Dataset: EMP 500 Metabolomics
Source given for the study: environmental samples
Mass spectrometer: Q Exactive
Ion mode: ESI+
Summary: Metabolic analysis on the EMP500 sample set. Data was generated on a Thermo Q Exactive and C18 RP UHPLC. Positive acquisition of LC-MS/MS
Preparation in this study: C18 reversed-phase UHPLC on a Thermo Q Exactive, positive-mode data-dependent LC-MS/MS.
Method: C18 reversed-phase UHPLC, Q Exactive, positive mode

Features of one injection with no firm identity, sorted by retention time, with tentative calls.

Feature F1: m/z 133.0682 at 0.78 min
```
	55.0548 [12] "C4H7+ (loss of C2H6OS)"
	58.9954 [1]
	62.9904 [33] "CH3OS+ (loss of C5H10)"
	71.0859 [4] "C5H11+ (loss of CH2OS)"
	72.9373 [1]
	73.0110 [4] "C3H5S+ (loss of C3H8O)"
	74.9312 [14]
	77.0058 [9] "C2H5OS+ (loss of C4H8)"
	81.0701 [6] "C6H9+ (loss of H4OS)"
	83.0857 [15] "C6H11+ (loss of H2OS)"
	91.0212 [1]
	92.9002 [2]
	122.0192 [1]
	133.0683 [100] "C6H13OS+ precursor"
```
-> Best ion formula, uncertain: C6H13OS+. Confidence 0.70.
Structure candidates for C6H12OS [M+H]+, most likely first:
- 0.17 1-sulfinylhexane, CCCCCC=S=O
- 0.04 3-methyl-1-sulfinylpentane, CCC(C)CC=S=O
- 0.79 none of these

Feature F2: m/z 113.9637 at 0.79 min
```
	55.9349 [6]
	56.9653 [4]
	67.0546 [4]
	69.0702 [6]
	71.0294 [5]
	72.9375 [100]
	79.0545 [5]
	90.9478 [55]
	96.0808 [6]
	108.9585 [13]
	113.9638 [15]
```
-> Reads as iron adduct ion (FeC2H4NO+). Confidence 0.97.

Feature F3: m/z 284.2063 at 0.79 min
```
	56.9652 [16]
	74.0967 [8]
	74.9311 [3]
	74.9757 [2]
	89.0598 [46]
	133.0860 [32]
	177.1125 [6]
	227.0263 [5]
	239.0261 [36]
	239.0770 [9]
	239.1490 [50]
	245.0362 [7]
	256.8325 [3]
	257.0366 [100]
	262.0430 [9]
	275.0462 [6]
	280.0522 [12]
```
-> Composition C12H30NO6+; not identified further. A better scan would help confirm this. Some main peaks are unassigned, so the spectrum may be mixed.
